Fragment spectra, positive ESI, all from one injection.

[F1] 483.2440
Mz 100.0392 Int 0.09 <C4H6NO2+>
Mz 138.0912 Int 0.05 <C8H12NO+>
Mz 154.0862 Int 0.13 <C8H12NO2+>
Mz 165.1022 Int 0.32 <C9H13N2O+>
Mz 166.0863 Int 0.05 <C9H12NO2+>
Mz 168.1019 Int 0.07 <C9H14NO2+>
Mz 183.1127 Int 0.19 <C9H15N2O2+>
Mz 184.0968 Int 0.15 <C9H14NO3+>
Mz 201.1232 Int 0.17 <C9H17N2O3+>
Mz 283.1287 Int 1.00 <C13H19N2O5+>
Mz 284.1320 Int 0.07
Mz 483.2455 Int 0.06 <C22H35N4O8+ (precursor)>
Call: Ion formula probably C22H35N4O8+. RT = 3.9 min

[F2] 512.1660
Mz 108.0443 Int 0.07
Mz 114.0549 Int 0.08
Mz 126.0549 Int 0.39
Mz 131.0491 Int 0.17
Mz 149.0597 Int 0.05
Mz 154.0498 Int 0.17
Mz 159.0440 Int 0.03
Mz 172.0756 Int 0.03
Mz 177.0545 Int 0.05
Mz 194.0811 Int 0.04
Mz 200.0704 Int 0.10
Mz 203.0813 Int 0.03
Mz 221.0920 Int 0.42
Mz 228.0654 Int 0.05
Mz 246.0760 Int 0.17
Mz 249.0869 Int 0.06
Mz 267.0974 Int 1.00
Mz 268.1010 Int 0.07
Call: Low-mass fragments fit 154.0498 C7H8NO3+, 126.0549 C6H8NO2+, 114.0549 C5H8NO2+, 108.0443 C6H6NO+. Candidate ion formulas, none certain: C26H30N3O4S2+ (100% of fragment height); C25H26N3O9+ (93% of fragment height). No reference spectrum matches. RT = 4.0 min

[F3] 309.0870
Mz 126.0549 Int 0.03
Mz 155.0701 Int 0.02
Mz 157.1336 Int 0.02
Mz 175.1440 Int 0.06
Mz 189.0907 Int 0.01
Mz 207.1352 Int 0.01
Mz 221.0919 Int 0.02
Mz 263.0813 Int 0.29 <C16H11N2O2+ (loss of CH2O2)>
Mz 264.0851 Int 0.02
Mz 267.0974 Int 0.03
Mz 281.0919 Int 0.43 <C16H13N2O3+ (loss of CO)>
Mz 282.0952 Int 0.03
Mz 309.0867 Int 1.00 <C17H13N2O4+ (precursor)>
Call: Likely Flazin, O=C(O)c1cc2c([nH]c3ccccc32)c(-c2ccc(CO)o2)n1 (C17H12N2O4, [M+H]+). RT = 4.0 min.
Structure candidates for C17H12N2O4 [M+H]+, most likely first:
  Flazin, O=C(O)c1cc2c([nH]c3ccccc32)c(-c2ccc(CO)o2)n1 0.73
  something else 0.27

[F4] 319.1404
Mz 178.0613 Int 0.03
Mz 205.0719 Int 0.06 <C9H9N4O2+>
Mz 206.0559 Int 0.09 <C9H8N3O3+>
Mz 217.0716 Int 0.04
Mz 233.1170 Int 0.03
Mz 273.1344 Int 1.00 <C14H17N4O2+ (loss of CH2O2)>
Mz 274.1381 Int 0.06
Mz 279.1225 Int 0.30
Mz 319.1397 Int 0.12 <C15H19N4O4+ (precursor)>
Call: Ion C15H19N4O4+, likely [M+H]+ of C15H18N4O4; structure open. Class: Carboxylic acids and derivatives. RT = 4.0 min

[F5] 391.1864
Mz 236.1646 Int 0.03 <C14H22NO2+>
Mz 242.1049 Int 0.03
Mz 257.1284 Int 0.69 <C15H17N2O2+>
Mz 258.1320 Int 0.04
Mz 278.1751 Int 0.02
Mz 373.1758 Int 0.55 <C20H25N2O5+ (loss of H2O)>
Mz 374.1791 Int 0.05
Mz 391.1864 Int 1.00 <C20H27N2O6+ (precursor)>
Call: Ion C20H27N2O6+, likely [M+H]+ of C20H26N2O6; structure open. RT = 4.1 min

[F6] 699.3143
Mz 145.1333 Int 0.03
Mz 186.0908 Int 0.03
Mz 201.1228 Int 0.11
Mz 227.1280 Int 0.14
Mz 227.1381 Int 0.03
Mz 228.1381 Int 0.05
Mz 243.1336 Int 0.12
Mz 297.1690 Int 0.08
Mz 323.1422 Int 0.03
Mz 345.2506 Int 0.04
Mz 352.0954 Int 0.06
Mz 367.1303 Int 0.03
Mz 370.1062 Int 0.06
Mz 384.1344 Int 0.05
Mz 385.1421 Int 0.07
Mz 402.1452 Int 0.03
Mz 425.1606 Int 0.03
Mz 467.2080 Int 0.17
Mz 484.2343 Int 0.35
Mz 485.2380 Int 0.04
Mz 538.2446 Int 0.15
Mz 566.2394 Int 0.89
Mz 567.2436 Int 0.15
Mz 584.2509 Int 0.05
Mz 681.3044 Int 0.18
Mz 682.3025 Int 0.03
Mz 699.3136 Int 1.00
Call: Mass differences fit H2O to 681.3044. No confident formula. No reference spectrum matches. RT = 4.1 min

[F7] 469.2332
Mz 105.0699 Int 0.30 <C8H9+>
Mz 115.0543 Int 0.12 <C9H7+>
Mz 117.0698 Int 0.42 <C9H9+>
Mz 119.0492 Int 0.09 <C8H7O+>
Mz 119.0856 Int 0.10 <C9H11+>
Mz 131.0492 Int 0.08 <C9H7O+>
Mz 133.0647 Int 0.56 <C9H9O+>
Mz 133.1010 Int 0.08 <C10H13+>
Mz 145.0648 Int 0.12 <C10H9O+>
Mz 145.1012 Int 0.17 <C11H13+>
Mz 146.1089 Int 0.10 <C11H14+•>
Mz 159.1169 Int 0.12 <C12H15+>
Mz 160.0756 Int 0.19 <C10H10NO+>
Mz 161.0597 Int 0.47 <C10H9O2+>
Mz 172.0754 Int 0.12 <C11H10NO+>
Mz 178.0862 Int 0.10 <C10H12NO2+>
Mz 179.0702 Int 0.14 <C10H11O3+>
Mz 183.1168 Int 0.13 <C14H15+>
Mz 186.0549 Int 0.07 <C11H8NO2+>
Mz 186.0913 Int 0.45 <C12H12NO+>
Mz 188.1069 Int 0.10 <C12H14NO+>
Mz 190.1227 Int 0.08 <C12H16NO+>
Mz 202.1226 Int 0.19 <C13H16NO+>
Mz 215.1178 Int 0.25 <C13H15N2O+>
Mz 228.1383 Int 1.00 <C15H18NO+>
Mz 229.1420 Int 0.10
Mz 230.1178 Int 0.09 <C14H16NO2+>
Mz 230.1539 Int 0.15 <C15H20NO+>
Mz 240.1383 Int 0.09 <C16H18NO+>
Mz 256.1333 Int 0.14 <C16H18NO2+>
Mz 257.1648 Int 0.31 <C16H21N2O+>
Mz 264.1018 Int 0.11 <C17H14NO2+>
Mz 273.1598 Int 0.15 <C16H21N2O2+>
Mz 285.1597 Int 0.98 <C17H21N2O2+>
Mz 286.1633 Int 0.08
Mz 407.1173 Int 0.13
Call: Ion C26H33N2O6+, likely [M+H]+ of C26H32N2O6; structure open. RT = 4.2 min

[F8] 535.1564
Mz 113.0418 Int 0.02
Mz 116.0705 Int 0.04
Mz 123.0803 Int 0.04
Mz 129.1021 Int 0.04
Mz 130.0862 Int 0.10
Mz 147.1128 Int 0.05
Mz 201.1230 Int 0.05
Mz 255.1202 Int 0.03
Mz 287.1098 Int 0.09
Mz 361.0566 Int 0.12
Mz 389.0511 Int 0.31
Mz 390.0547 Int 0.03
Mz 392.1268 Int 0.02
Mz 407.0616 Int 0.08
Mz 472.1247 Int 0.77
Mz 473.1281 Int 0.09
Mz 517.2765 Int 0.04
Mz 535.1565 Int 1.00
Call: Low-mass fragments fit 147.1128 C6H15N2O2+, 130.0862 C6H12NO2+, 129.1021 C6H13N2O+. Candidate ion formulas, none certain: C25H31N2O7S2+ (90% of fragment height); C25H23N6O8+ (87% of fragment height). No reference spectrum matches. RT = 4.2 min

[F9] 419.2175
Mz 107.0854 Int 0.04
Mz 108.0443 Int 0.10 <C6H6NO+>
Mz 109.1012 Int 0.04
Mz 110.0600 Int 0.06 <C6H8NO+>
Mz 119.0853 Int 0.04
Mz 121.1011 Int 0.03
Mz 126.0912 Int 0.04 <C7H12NO+>
Mz 128.0705 Int 0.17 <C6H10NO2+>
Mz 133.1010 Int 0.05 <C10H13+>
Mz 138.0911 Int 0.05 <C8H12NO+>
Mz 145.1011 Int 0.10 <C11H13+>
Mz 146.1090 Int 0.04
Mz 147.1168 Int 0.07 <C11H15+>
Mz 148.0755 Int 0.04 <C9H10NO+>
Mz 159.1167 Int 0.07 <C12H15+>
Mz 172.0757 Int 0.06 <C11H10NO+>
Mz 173.0960 Int 0.04
Mz 174.0917 Int 0.05 <C11H12NO+>
Mz 174.1040 Int 0.04
Mz 183.1167 Int 0.06 <C14H15+>
Mz 185.1322 Int 0.07 <C14H17+>
Mz 186.0912 Int 0.30 <C12H12NO+>
Mz 187.1116 Int 0.03
Mz 188.1069 Int 0.03
Mz 214.1226 Int 0.05 <C14H16NO+>
Mz 228.1382 Int 1.00 <C15H18NO+>
Mz 229.1414 Int 0.07
Mz 230.1538 Int 0.21 <C15H20NO+>
Mz 256.1330 Int 0.16 <C16H18NO2+>
Mz 273.1597 Int 0.08 <C16H21N2O2+>
Mz 337.1906 Int 0.06 <C21H25N2O2+ (loss of CH6O4)>
Mz 339.2062 Int 0.05 <C21H27N2O2+ (loss of CH4O4)>
Mz 365.1861 Int 0.04 <C22H25N2O3+ (loss of 3 H2O)>
Mz 383.1963 Int 0.60 <C22H27N2O4+ (loss of 2 H2O)>
Mz 384.1998 Int 0.08
Mz 401.2069 Int 0.06 <C22H29N2O5+ (loss of H2O)>
Call: Ion C22H31N2O6+, likely [M+H]+ of C22H30N2O6; structure open. RT = 4.2 min

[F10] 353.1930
Mz 169.0470 Int 0.25 <C6H10NaO4+>
Mz 207.1127 Int 0.11
Mz 207.1353 Int 0.16 <C11H20NaO2+>
Mz 237.1459 Int 0.07 <C12H22NaO3+>
Mz 238.1070 Int 0.11
Mz 247.1667 Int 0.16 <C14H24NaO2+>
Mz 253.1882 Int 0.04
Mz 291.1928 Int 0.36 <C16H28NaO3+ (loss of CH2O3)>
Mz 292.1964 Int 0.03
Mz 335.1826 Int 1.00 <C17H28NaO5+ (loss of H2O)>
Mz 336.1860 Int 0.09
Mz 353.1915 Int 0.22 <C17H30NaO6+ (precursor)>
Call: Ion formula probably C17H30NaO6+. RT = 4.2 min

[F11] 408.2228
Mz 101.0597 Int 0.87 <C5H9O2+>
Mz 107.0853 Int 0.12 <C8H11+>
Mz 109.0648 Int 0.64 <C7H9O+>
Mz 109.1010 Int 0.27 <C8H13+>
Mz 111.0441 Int 0.31 <C6H7O2+>
Mz 111.0805 Int 0.39 <C7H11O+>
Mz 112.0393 Int 0.46
Mz 113.0596 Int 0.88 <C6H9O2+>
Mz 115.0753 Int 1.00 <C6H11O2+>
Mz 119.0854 Int 0.11 <C9H11+>
Mz 121.1011 Int 0.15 <C9H13+>
Mz 123.0803 Int 0.47
Mz 125.0597 Int 0.23 <C7H9O2+>
Mz 127.0753 Int 0.25 <C7H11O2+>
Mz 131.0702 Int 0.75 <C6H11O3+>
Mz 137.0960 Int 0.31 <C9H13O+>
Mz 141.0910 Int 0.13 <C8H13O2+>
Mz 145.0494 Int 0.25 <C6H9O4+>
Mz 153.0909 Int 0.14 <C9H13O2+>
Mz 157.0858 Int 0.14 <C8H13O3+>
Mz 162.0219 Int 0.22
Mz 165.0908 Int 0.13 <C10H13O2+>
Mz 169.0859 Int 0.36 <C9H13O3+>
Mz 171.1015 Int 0.15 <C9H15O3+>
Mz 191.0335 Int 0.17 <C10H7O4+>
Mz 192.0372 Int 0.15
Mz 207.0990 Int 0.91
Mz 225.1461 Int 0.16
Mz 246.1157 Int 0.55
Mz 248.1312 Int 0.24
Mz 261.1124 Int 0.23 <C15H17O4+>
Mz 279.1232 Int 0.65 <C15H19O5+>
Mz 348.1440 Int 0.13
Mz 367.2090 Int 0.20
Mz 391.2454 Int 0.20
Mz 408.2218 Int 0.13 <C18H34NO9+ (precursor)>
Call: Ion formula probably C18H34NO9+. RT = 4.6 min

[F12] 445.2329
Mz 119.0491 Int 0.03
Mz 119.0855 Int 0.03
Mz 120.0443 Int 0.04
Mz 136.0756 Int 0.13 <C8H10NO+>
Mz 137.0596 Int 0.07 <C8H9O2+>
Mz 138.0549 Int 0.03
Mz 138.0912 Int 0.04 <C8H12NO+>
Mz 145.1011 Int 0.07 <C11H13+>
Mz 146.1089 Int 0.03
Mz 147.1168 Int 0.04
Mz 148.0756 Int 0.04
Mz 154.0862 Int 0.22 <C8H12NO2+>
Mz 159.1168 Int 0.06 <C12H15+>
Mz 172.0756 Int 0.06 <C11H10NO+>
Mz 173.0960 Int 0.04 <C12H13O+>
Mz 174.0914 Int 0.04
Mz 174.1039 Int 0.03
Mz 180.0654 Int 0.06 <C9H10NO3+>
Mz 183.1168 Int 0.05 <C14H15+>
Mz 185.1324 Int 0.03
Mz 186.0912 Int 0.26 <C12H12NO+>
Mz 187.1116 Int 0.04
Mz 201.1273 Int 0.03
Mz 203.1177 Int 0.05 <C12H15N2O+>
Mz 211.1116 Int 0.03
Mz 214.1226 Int 0.04
Mz 224.1280 Int 0.03
Mz 228.1382 Int 0.79 <C15H18NO+>
Mz 229.1416 Int 0.07
Mz 230.1538 Int 0.14 <C15H20NO+>
Mz 256.1331 Int 0.16 <C16H18NO2+>
Mz 273.1595 Int 1.00 <C16H21N2O2+>
Mz 274.1630 Int 0.10
Mz 285.1596 Int 0.04
Mz 333.1670 Int 0.13
Mz 409.2119 Int 0.11 <C24H29N2O4+ (loss of 2 H2O)>
Call: Ion formula probably C24H33N2O6+. This ion alone may not settle the call. RT = 4.7 min

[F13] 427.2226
Mz 109.0648 Int 0.05 <C7H9O+>
Mz 117.0697 Int 0.05 <C9H9+>
Mz 119.0491 Int 0.05 <C8H7O+>
Mz 119.0855 Int 0.05 <C9H11+>
Mz 120.0443 Int 0.06 <C7H6NO+>
Mz 133.1011 Int 0.05 <C10H13+>
Mz 134.0599 Int 0.05 <C8H8NO+>
Mz 136.0757 Int 0.17 <C8H10NO+>
Mz 137.0597 Int 0.08 <C8H9O2+>
Mz 138.0550 Int 0.05 <C7H8NO2+>
Mz 138.0913 Int 0.06 <C8H12NO+>
Mz 145.1011 Int 0.09 <C11H13+>
Mz 146.1089 Int 0.07
Mz 147.1167 Int 0.06 <C11H15+>
Mz 154.0862 Int 0.30 <C8H12NO2+>
Mz 159.1168 Int 0.09 <C12H15+>
Mz 172.0754 Int 0.08 <C11H10NO+>
Mz 173.0961 Int 0.05 <C12H13O+>
Mz 174.0913 Int 0.04 <C11H12NO+>
Mz 180.0653 Int 0.06 <C9H10NO3+>
Mz 183.1167 Int 0.07 <C14H15+>
Mz 185.1327 Int 0.04 <C14H17+>
Mz 186.0912 Int 0.32 <C12H12NO+>
Mz 187.1117 Int 0.04 <C13H15O+>
Mz 201.1273 Int 0.05 <C14H17O+>
Mz 203.1177 Int 0.08 <C12H15N2O+>
Mz 211.1117 Int 0.04 <C15H15O+>
Mz 214.1226 Int 0.04 <C14H16NO+>
Mz 228.1383 Int 1.00 <C15H18NO+>
Mz 229.1416 Int 0.08
Mz 230.1539 Int 0.12 <C15H20NO+>
Mz 256.1331 Int 0.18 <C16H18NO2+>
Mz 273.1596 Int 0.78 <C16H21N2O2+>
Mz 274.1630 Int 0.08
Mz 279.1228 Int 0.05 <C15H19O5+>
Mz 409.2124 Int 0.09 <C24H29N2O4+ (loss of H2O)>
Call: Ion C24H31N2O5+, likely [M+H]+ of C24H30N2O5; structure open. RT = 4.8 min

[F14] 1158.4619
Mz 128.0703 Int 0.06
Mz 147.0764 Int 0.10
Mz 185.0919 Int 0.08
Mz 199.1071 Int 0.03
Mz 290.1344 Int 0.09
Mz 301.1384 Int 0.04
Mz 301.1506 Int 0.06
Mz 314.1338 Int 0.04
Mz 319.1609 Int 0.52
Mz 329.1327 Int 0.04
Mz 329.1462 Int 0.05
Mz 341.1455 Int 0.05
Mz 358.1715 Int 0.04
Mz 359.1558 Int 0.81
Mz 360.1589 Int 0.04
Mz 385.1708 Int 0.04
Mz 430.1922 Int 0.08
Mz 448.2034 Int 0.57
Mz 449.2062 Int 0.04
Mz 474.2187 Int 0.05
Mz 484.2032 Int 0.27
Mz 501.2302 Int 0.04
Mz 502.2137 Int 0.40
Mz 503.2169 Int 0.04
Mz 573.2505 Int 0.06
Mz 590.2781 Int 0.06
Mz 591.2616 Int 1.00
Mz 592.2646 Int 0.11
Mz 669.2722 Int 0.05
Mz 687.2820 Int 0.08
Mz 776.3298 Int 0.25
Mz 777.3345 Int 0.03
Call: Low-mass fragments fit 147.0764 C5H11N2O3+, 128.0703 C6H10NO2+. No confident formula. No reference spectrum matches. RT = 4.8 min

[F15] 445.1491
Mz 136.0756 Int 0.03
Mz 154.0862 Int 0.05
Mz 186.0912 Int 0.06
Mz 228.1382 Int 0.21
Mz 230.1539 Int 0.03
Mz 256.1330 Int 0.04
Mz 273.1595 Int 0.24
Mz 318.0734 Int 0.02
Mz 327.1223 Int 0.04 <C19H19O5+>
Mz 329.1017 Int 0.26 <C18H17O6+>
Mz 330.1054 Int 0.03
Mz 333.0966 Int 0.02 <C17H17O7+>
Mz 333.1670 Int 0.07
Mz 342.0732 Int 0.05 <C18H14O7+•>
Mz 344.0521 Int 0.02
Mz 351.1225 Int 0.03 <C21H19O5+ (loss of C2H6O4)>
Mz 356.0887 Int 0.02
Mz 357.0968 Int 0.33 <C19H17O7+ (loss of C4H8O2)>
Mz 357.1317 Int 0.12 <C20H21O6+ (loss of C3H4O3)>
Mz 358.1023 Int 0.05
Mz 358.1381 Int 0.02
Mz 359.1486 Int 0.03 <C20H23O6+ (loss of C3H2O3)>
Mz 367.1173 Int 0.03 <C21H19O6+ (loss of C2H6O3)>
Mz 368.1248 Int 0.03 <C21H20O6+•>
Mz 369.1328 Int 0.04 <C21H21O6+ (loss of C2H4O3)>
Mz 375.1074 Int 0.05 <C19H19O8+ (loss of C4H6O)>
Mz 383.1487 Int 0.10 <C22H23O6+ (loss of CH2O3)>
Mz 384.0836 Int 0.11 <C20H16O8+•>
Mz 385.0908 Int 0.04 <C20H17O8+ (loss of C3H8O)>
Mz 399.1438 Int 0.03 <C22H23O7+ (loss of CH2O2)>
Mz 409.2121 Int 0.03
Mz 412.1147 Int 0.03
Mz 413.1223 Int 0.03 <C22H21O8+ (loss of CH4O)>
Mz 427.1385 Int 0.15 <C23H23O8+ (loss of H2O)>
Mz 430.1257 Int 0.05 <C22H22O9+•>
Mz 445.1491 Int 1.00 <C23H25O9+ (precursor)>
Call: Ion C23H25O9+, likely [M+H]+ of C23H24O9; structure open. RT = 4.8 min

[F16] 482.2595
Mz 101.0596 Int 0.92 <C5H9O2+>
Mz 103.0390 Int 0.21 <C4H7O3+>
Mz 105.0699 Int 0.20 <C8H9+>
Mz 107.0855 Int 0.12 <C8H11+>
Mz 109.0648 Int 0.68 <C7H9O+>
Mz 109.1012 Int 0.24 <C8H13+>
Mz 111.0439 Int 0.18 <C6H7O2+>
Mz 111.0805 Int 0.46 <C7H11O+>
Mz 113.0596 Int 0.84 <C6H9O2+>
Mz 115.0752 Int 1.00 <C6H11O2+>
Mz 117.0699 Int 0.17 <C9H9+>
Mz 119.0856 Int 0.14 <C9H11+>
Mz 121.1011 Int 0.20 <C9H13+>
Mz 123.0803 Int 0.92
Mz 125.0597 Int 0.36 <C7H9O2+>
Mz 127.0754 Int 0.17 <C7H11O2+>
Mz 131.0702 Int 0.97 <C6H11O3+>
Mz 135.0804 Int 0.13 <C9H11O+>
Mz 137.0959 Int 0.31 <C9H13O+>
Mz 139.0750 Int 0.14 <C8H11O2+>
Mz 141.0905 Int 0.12 <C8H13O2+>
Mz 143.0706 Int 0.10 <C7H11O3+>
Mz 145.0495 Int 0.20 <C6H9O4+>
Mz 153.0911 Int 0.11 <C9H13O2+>
Mz 155.1065 Int 0.10 <C9H15O2+>
Mz 157.0858 Int 0.13 <C8H13O3+>
Mz 159.1167 Int 0.16 <C12H15+>
Mz 167.0699 Int 0.11 <C9H11O3+>
Mz 169.0859 Int 0.35 <C9H13O3+>
Mz 172.1329 Int 0.12 <C9H18NO2+>
Mz 184.8751 Int 0.09
Mz 194.0525 Int 0.10
Mz 247.2806 Int 0.09
Mz 261.7884 Int 0.10
Mz 321.0887 Int 0.09
Mz 337.2162 Int 0.11
Call: Ion formula probably C21H40NO11+. The call may need more than this one scan. RT = 4.9 min

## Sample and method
Source: Streptomyces sp.
Acquired on: Q Exactive
Preparation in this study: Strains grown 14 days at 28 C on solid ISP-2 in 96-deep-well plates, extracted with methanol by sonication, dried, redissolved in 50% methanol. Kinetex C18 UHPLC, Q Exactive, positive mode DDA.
Extract: methanol
Material: culture extract
Medium: ISP-2 agar
Time: 14 days
Method: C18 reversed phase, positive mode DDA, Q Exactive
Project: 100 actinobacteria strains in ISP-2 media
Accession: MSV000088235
